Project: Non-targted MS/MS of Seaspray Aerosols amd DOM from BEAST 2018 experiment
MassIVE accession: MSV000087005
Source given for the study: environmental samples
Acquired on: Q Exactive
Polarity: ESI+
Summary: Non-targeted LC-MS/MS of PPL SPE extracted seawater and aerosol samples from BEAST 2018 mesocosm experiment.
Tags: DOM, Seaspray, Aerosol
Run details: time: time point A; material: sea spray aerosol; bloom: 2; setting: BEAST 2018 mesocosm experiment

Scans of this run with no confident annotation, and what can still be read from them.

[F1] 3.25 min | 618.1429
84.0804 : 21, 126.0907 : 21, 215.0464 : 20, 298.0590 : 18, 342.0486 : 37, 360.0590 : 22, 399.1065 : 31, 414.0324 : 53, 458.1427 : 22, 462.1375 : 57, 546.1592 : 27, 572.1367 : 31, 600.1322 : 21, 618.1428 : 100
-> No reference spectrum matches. Tentative formulas, best first: C20H34N3O15P2+ (score 0.10, explains 100%). Losses from the precursor: H2O to 600.1322, CH2O2 to 572.1367. By mass alone: 126.0907 C7H12NO+, 84.0804 C5H10N+.

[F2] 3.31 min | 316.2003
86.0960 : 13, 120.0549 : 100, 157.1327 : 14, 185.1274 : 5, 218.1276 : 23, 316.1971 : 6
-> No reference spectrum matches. Tentative formulas, best first: C18H26N3O2+ (score 0.76, explains 100%). Top candidate: [M+H]+ of C18H25N3O2. If C18H26N3O2+: peaks explained: 218.1276 C12H16N3O+, 185.1274 C9H17N2O2+, 157.1327 C8H17N2O+, 120.0549 C6H6N3+, 86.0960 C5H12N+.

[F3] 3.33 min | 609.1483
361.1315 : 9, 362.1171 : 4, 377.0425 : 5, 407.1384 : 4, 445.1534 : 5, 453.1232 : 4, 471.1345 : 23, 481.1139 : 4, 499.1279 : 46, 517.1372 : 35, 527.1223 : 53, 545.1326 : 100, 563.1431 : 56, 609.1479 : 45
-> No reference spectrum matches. Tentative formulas, best first: C21H29N4O17+ (score 0.19, explains 95%). Losses from the precursor: CH2O2 to 563.1431, CH2O2 + H2O to 545.1326.

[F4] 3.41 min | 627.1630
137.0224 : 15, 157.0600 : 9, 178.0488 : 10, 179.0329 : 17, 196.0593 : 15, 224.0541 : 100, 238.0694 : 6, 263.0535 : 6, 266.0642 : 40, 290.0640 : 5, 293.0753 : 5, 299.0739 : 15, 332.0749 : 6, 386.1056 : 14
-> [M+H]+ of C26H30N2O16; a weak lead is O=C(NC(COC(=O)C(CO)NC(=O)c1cc(C2OC(CO)C(O)C(O)C2O)cc(O)c1O)C(=O)O)c1cccc(O)c1O or something close to it.
Peaks: 137.0224: C7H5O3+; 157.0600: C6H9N2O3+; 178.0488: C9H8NO3+; 179.0329: C9H7O4+; 196.0593: C9H10NO4+; 224.0541: C10H10NO5+; 238.0694: C11H12NO5+; 263.0535: C13H11O6+; 266.0642: C12H12NO6+; 290.0640: C14H12NO6+; 293.0753: C13H13N2O6+; 299.0739: C13H15O8+; 332.0749: C16H14NO7+; 386.1056: C16H20NO10+
Structure candidates for C26H30N2O16 [M+H]+, most likely first: O=C(NC(COC(=O)C(CO)NC(=O)c1cccc(O)c1O)C(=O)O)c1cc(C2OC(CO)C(O)C(O)C2O)cc(O)c1O 20%; O=C(NC(COC(=O)C(CO)NC(=O)c1cc(C2OC(CO)C(O)C(O)C2O)cc(O)c1O)C(=O)O)c1cccc(O)c1O 12%; other 68%

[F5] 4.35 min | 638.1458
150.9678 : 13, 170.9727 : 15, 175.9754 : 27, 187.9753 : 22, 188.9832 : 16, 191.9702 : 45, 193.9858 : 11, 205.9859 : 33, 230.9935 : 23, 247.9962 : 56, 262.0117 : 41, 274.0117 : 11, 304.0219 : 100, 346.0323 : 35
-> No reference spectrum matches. Formula: undetermined.

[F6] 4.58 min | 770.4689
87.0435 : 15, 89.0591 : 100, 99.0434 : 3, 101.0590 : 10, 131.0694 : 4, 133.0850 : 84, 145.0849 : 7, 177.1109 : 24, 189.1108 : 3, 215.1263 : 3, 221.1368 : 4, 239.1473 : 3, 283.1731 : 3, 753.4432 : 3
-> Best ion formula, uncertain: C33H72NO18+.
Peaks: 87.0435: C4H7O2+; 89.0591: C4H9O2+; 101.0590: C5H9O2+; 131.0694: C6H11O3+; 133.0850: C6H13O3+; 145.0849: C7H13O3+; 177.1109: C8H17O4+; 221.1368: C10H21O5+

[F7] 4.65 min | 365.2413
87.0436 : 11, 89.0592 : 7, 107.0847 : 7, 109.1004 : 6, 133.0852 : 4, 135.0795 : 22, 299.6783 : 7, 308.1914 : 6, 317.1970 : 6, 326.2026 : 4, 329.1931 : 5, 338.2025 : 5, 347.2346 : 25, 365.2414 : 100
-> Best ion formula, uncertain: C20H33N2O4+.
Peaks: 87.0436: C4H7O2+; 107.0847: C8H11+; 109.1004: C8H13+; 135.0795: C9H11O+; 317.1970: C19H27NO3+•; 365.2414: precursor

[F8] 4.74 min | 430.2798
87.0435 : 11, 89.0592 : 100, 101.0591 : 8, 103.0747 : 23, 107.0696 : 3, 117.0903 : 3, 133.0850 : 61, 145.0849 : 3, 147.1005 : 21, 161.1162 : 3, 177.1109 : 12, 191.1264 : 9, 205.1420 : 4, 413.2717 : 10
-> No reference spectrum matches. Formula: undetermined. By mass alone: 147.1005 C7H15O3+, 133.0850 C6H13O3+, 103.0747 C5H11O2+, 101.0591 C5H9O2+, 89.0592 C4H9O2+, 87.0435 C4H7O2+.

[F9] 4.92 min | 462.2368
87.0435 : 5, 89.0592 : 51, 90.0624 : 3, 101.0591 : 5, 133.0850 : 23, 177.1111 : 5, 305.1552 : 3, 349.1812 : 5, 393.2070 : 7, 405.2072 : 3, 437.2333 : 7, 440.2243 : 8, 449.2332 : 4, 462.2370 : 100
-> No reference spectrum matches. Formula: undetermined. By mass alone: 133.0850 C6H13O3+, 101.0591 C5H9O2+, 89.0592 C4H9O2+, 87.0435 C4H7O2+.

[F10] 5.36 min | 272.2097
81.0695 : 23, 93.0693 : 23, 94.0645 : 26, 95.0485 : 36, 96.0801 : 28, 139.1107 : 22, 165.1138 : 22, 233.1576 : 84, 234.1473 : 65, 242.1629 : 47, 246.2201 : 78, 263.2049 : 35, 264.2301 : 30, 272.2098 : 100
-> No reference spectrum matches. Formula: undetermined. By mass alone: 96.0801 C6H10N+, 94.0645 C6H8N+, 93.0693 C7H9+, 81.0695 C6H9+.

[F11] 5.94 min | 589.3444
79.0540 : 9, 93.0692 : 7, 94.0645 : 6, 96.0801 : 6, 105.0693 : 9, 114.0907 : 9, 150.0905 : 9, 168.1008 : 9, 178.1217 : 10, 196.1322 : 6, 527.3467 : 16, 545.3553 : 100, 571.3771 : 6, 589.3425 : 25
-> Best ion formula, uncertain: C32H49N2O8+.
Peaks: 79.0540: C6H7+; 93.0692: C7H9+; 94.0645: C6H8N+; 96.0801: C6H10N+; 105.0693: C8H9+; 114.0907: C6H12NO+; 150.0905: C9H12NO+; 168.1008: C9H14NO2+; 178.1217: C11H16NO+; 196.1322: C11H18NO2+; 545.3553: C31H49N2O6+ (CO2 lost); 589.3425: precursor

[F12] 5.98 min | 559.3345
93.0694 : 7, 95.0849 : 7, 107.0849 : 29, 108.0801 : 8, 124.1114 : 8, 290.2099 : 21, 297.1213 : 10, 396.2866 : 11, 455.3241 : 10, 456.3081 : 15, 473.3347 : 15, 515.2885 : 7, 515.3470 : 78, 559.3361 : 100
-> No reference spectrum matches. Formula: undetermined. Losses from the precursor: C3H2O3 to 473.3347. By mass alone: 124.1114 C8H14N+, 108.0801 C7H10N+, 107.0849 C8H11+, 95.0849 C7H11+, 93.0694 C7H9+.

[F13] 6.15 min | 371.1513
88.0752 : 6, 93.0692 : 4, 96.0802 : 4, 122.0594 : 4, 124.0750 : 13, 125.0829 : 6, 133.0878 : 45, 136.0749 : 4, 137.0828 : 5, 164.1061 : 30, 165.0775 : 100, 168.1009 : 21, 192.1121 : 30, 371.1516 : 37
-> Best ion formula, uncertain: C19H23N4O2S+.
Peaks: 88.0752: C4H10NO+; 96.0802: C6H10N+; 122.0594: C7H8NO+; 124.0750: C7H10NO+; 164.1061: C10H14NO+; 165.0775: C9H11NO2+•; 168.1009: C9H14NO2+; 192.1121: C10H14N3O+; 371.1516: precursor
Structure candidates, most likely first: CCN(CCO)c1ccc(N=Nc2sc3cc(OC)ccc3[n+]2C)cc1 as [M]+ 30%; CCOc1ccc2nc(N=Nc3ccc(N(CC)CCO)cc3)sc2c1 as [M+H]+ 4%; other 66%

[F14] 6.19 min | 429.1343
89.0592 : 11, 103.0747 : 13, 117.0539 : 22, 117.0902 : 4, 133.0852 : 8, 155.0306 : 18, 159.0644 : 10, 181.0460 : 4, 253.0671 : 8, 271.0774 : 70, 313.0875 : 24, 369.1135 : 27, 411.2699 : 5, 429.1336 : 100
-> C17H26NaO11+; most likely C17H26O11 as [M+Na]+. No structure assigned. This ion alone may not settle the call.
Peaks: 89.0592: C4H9O2+; 103.0747: C5H11O2+; 117.0539: C5H9O3+; 117.0902: C6H13O2+; 133.0852: C6H13O3+; 155.0306: C5H8NaO4+; 159.0644: C7H11O4+; 181.0460: C7H10NaO4+; 253.0671: C10H14NaO6+; 271.0774: C10H16NaO7+; 313.0875: C12H18NaO8+; 369.1135: C15H22NaO9+ (C2H4O2 lost); 429.1336: precursor

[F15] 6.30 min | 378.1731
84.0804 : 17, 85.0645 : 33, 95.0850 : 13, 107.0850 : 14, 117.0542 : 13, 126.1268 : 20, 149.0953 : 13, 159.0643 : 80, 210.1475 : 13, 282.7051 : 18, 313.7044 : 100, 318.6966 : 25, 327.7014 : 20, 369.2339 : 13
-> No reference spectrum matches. Formula: undetermined. By mass alone: 159.0643 C7H11O4+, 149.0953 C10H13O+, 126.1268 C8H16N+, 117.0542 C5H9O3+, 107.0850 C8H11+, 95.0850 C7H11+, 85.0645 C5H9O+, 84.0804 C5H10N+.

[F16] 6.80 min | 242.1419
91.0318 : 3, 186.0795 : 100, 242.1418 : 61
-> [M+H]+ of C10H19N5S, probably Terbutryn, CCNc1nc(NC(C)(C)C)nc(SC)n1. Class: Triazines.
Peaks: 186.0795: C6H12N5S+ from *Nc1nc(NCC)nc(SC)n1; 242.1418: precursor
Structure candidates for C10H19N5S [M+H]+, most likely first: Terbutryn, CCNc1nc(NC(C)(C)C)nc(SC)n1 82%; other 18%

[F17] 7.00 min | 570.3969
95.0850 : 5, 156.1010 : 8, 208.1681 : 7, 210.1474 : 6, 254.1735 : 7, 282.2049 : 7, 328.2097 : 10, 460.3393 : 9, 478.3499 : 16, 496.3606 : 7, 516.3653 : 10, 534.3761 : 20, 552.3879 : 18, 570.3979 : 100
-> C31H56NO8+; most likely C31H55NO8 as [M+H]+. No structure assigned.
Peaks: 95.0850: C7H11+; 156.1010: C8H14NO2+; 208.1681: C13H22NO+; 210.1474: C12H20NO2+; 254.1735: C14H24NO3+; 282.2049: C16H28NO3+; 328.2097: C17H30NO5+; 460.3393: C28H46NO4+; 478.3499: C28H48NO5+ (C3H8O3 lost); 496.3606: C28H50NO6+ (C3H6O2 lost); 516.3653: C31H50NO5+ (3 H2O lost); 534.3761: C31H52NO6+ (2 H2O lost); 570.3979: precursor

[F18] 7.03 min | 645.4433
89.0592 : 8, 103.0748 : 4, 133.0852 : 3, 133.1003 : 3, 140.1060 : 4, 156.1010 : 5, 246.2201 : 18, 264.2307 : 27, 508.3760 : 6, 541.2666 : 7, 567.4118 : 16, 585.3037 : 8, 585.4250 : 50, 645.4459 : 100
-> Composition C37H61N2O7+; not identified further.
Peaks: 103.0748: C5H11O2+; 133.1003: C10H13+; 140.1060: C8H14NO+; 156.1010: C8H14NO2+; 246.2201: C17H28N+; 264.2307: C17H30NO+; 508.3760: C33H50NO3+; 567.4118: C35H55N2O4+ (C2H6O3 lost); 645.4459: precursor

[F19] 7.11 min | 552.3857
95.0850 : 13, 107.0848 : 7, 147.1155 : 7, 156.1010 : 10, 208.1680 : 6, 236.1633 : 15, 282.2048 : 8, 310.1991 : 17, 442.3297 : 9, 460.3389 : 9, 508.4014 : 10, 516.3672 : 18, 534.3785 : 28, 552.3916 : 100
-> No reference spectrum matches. Formula: undetermined. By mass alone: 156.1010 C8H14NO2+, 147.1155 C11H15+, 107.0848 C8H11+, 95.0850 C7H11+.

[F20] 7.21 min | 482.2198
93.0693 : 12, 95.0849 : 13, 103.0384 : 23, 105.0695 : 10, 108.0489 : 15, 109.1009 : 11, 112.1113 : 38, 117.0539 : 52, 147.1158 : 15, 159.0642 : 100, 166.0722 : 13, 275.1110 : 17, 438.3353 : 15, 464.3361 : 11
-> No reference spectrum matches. Formula: undetermined. By mass alone: 159.0642 C7H11O4+, 147.1158 C11H15+, 117.0539 C5H9O3+, 112.1113 C7H14N+, 109.1009 C8H13+, 105.0695 C8H9+, 103.0384 C4H7O3+, 95.0849 C7H11+, 93.0693 C7H9+.

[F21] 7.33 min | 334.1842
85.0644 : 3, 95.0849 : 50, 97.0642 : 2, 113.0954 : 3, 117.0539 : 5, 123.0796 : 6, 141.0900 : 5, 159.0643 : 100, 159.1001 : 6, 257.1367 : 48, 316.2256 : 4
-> Best ion formula, uncertain: C15H28NO7+.
Peaks: 95.0849: C7H11+; 117.0539: C5H9O3+; 123.0796: C8H11O+; 141.0900: C8H13O2+; 159.0643: C7H11O4+; 159.1001: C8H15O3+; 257.1367: C13H21O5+ (C2H7NO2 lost)

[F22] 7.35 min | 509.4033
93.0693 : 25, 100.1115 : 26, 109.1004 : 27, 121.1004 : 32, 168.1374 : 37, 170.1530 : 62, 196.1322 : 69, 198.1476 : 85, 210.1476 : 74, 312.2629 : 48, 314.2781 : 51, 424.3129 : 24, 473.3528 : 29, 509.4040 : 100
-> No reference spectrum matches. Tentative formulas, best first: C28H53N4O4+ (score 0.83, explains 91%). Top candidate: [M+H]+ of C28H52N4O4. If C28H53N4O4+: fragments: 424.3129 C23H42N3O4+, 314.2781 C17H36N3O2+, 312.2629 C17H34N3O2+, 210.1476 C12H20NO2+, 198.1476 C11H20NO2+, 196.1322 C11H18NO2+, 170.1530 C10H20NO+, 168.1374 C10H18NO+, 121.1004 C9H13+, 109.1004 C8H13+, 100.1115 C6H14N+, 93.0693 C7H9+.

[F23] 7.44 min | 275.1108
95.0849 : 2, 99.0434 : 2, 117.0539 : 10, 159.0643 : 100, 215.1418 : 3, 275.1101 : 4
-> Best ion formula, uncertain: C12H19O7+.
Peaks: 117.0539: C5H9O3+; 159.0643: C7H11O4+; 275.1101: precursor
Structure candidates for C12H18O7 [M+H]+, most likely first: 2,3-diacetyloxypropyl 4-oxopentanoate, CC(=O)CCC(=O)OCC(COC(C)=O)OC(C)=O 18%; CC(=O)CCC(=O)OC(COC(C)=O)COC(C)=O (in silico) 9%; other 73%

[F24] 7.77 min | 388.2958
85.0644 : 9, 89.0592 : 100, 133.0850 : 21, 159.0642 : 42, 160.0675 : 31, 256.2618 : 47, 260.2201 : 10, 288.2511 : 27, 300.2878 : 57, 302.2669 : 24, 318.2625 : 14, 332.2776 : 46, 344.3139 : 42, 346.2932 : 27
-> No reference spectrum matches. Formula: undetermined. By mass alone: 159.0642 C7H11O4+, 133.0850 C6H13O3+, 89.0592 C4H9O2+, 85.0644 C5H9O+.

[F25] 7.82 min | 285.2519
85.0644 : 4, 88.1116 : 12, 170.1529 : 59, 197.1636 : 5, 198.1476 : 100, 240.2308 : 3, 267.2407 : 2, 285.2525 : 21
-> Tentatively N,N'-dipentylhexanediamide, CCCCCNC(=O)CCCCC(=O)NCCCCC (C16H32N2O2, [M+H]+).
Peaks: 88.1116: C5H14N+; 170.1529: C10H20NO+; 197.1636: C11H21N2O+ (C5H12O lost); 198.1476: C11H20NO2+ (C5H13N lost); 285.2525: precursor
Structure candidates for C16H32N2O2 [M+H]+, most likely first: N,N'-dipentylhexanediamide, CCCCCNC(=O)CCCCC(=O)NCCCCC 59%; N,N'-bis(3-methylbutyl)hexanediamide, CC(C)CCNC(=O)CCCCC(=O)NCCC(C)C 6%; other 35%

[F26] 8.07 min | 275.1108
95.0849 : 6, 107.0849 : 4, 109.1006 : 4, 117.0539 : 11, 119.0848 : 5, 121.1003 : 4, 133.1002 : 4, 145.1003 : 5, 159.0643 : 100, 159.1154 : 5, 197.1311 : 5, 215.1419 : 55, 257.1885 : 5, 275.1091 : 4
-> Best ion formula, uncertain: C12H19O7+.
Peaks: 95.0849: C7H11+; 107.0849: C8H11+; 109.1006: C8H13+; 117.0539: C5H9O3+; 119.0848: C9H11+; 145.1003: C11H13+; 159.0643: C7H11O4+; 275.1091: precursor
Structure candidates for C12H18O7 [M+H]+, most likely first: 2,3-diacetyloxypropyl 4-oxopentanoate, CC(=O)CCC(=O)OCC(COC(C)=O)OC(C)=O 17%; CC(=O)CCC(=O)OC(COC(C)=O)COC(C)=O (in silico) 9%; other 74%

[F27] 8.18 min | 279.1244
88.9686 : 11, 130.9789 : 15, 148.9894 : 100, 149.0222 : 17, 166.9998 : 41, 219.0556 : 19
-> C12H23O5S+; most likely C12H22O5S as [M+H]+. No structure assigned. Class: Carboxylic acids and derivatives.
Peaks: 88.9686: C2HO2S+; 130.9789: C4H3O3S+; 148.9894: C4H5O4S+; 166.9998: C4H7O5S+
Structure candidates for C12H22O5S [M+H]+, most likely first: CC(C)(C)OC(=O)CS(=O)CC(=O)OC(C)(C)C 18%; other 82%

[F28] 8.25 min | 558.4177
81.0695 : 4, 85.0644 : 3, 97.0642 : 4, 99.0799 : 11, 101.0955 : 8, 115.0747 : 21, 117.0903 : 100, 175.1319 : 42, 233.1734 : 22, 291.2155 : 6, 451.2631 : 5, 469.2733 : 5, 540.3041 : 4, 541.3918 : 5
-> Tentatively PPG (9), CC(O)COC(C)COC(C)COC(C)COC(C)COC(C)COC(C)COC(C)COC(C)CO (C27H56O10, [M+NH4]+). Class: Organooxygen compounds.
Peaks: 81.0695: C6H9+; 97.0642: C6H9O+; 99.0799: C6H11O+; 101.0955: C6H13O+; 115.0747: C6H11O2+; 117.0903: C6H13O2+; 175.1319: C9H19O3+; 233.1734: C12H25O4+; 291.2155: C15H31O5+; 541.3918: C27H57O10+ (NH3 lost)
Structure candidates for C27H56O10 [M+NH4]+, most likely first: PPG (9), CC(O)COC(C)COC(C)COC(C)COC(C)COC(C)COC(C)COC(C)COC(C)CO 66%; other 34%

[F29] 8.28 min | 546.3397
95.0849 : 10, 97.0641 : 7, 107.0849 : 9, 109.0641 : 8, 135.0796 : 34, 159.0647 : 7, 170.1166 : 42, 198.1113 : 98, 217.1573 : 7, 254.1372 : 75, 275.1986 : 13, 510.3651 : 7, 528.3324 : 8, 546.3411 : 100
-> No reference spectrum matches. Tentative formulas, best first: C31H48NO7+ (score 0.83, explains 89%). Top candidate: [M+H]+ of C31H47NO7. If C31H48NO7+: peaks explained: 275.1986 C18H27O2+, 254.1372 C13H20NO4+, 217.1573 C15H21O+, 198.1113 C10H16NO3+, 170.1166 C9H16NO2+, 159.0647 C7H11O4+, 135.0796 C9H11O+, 109.0641 C7H9O+, 107.0849 C8H11+, 97.0641 C6H9O+, 95.0849 C7H11+.
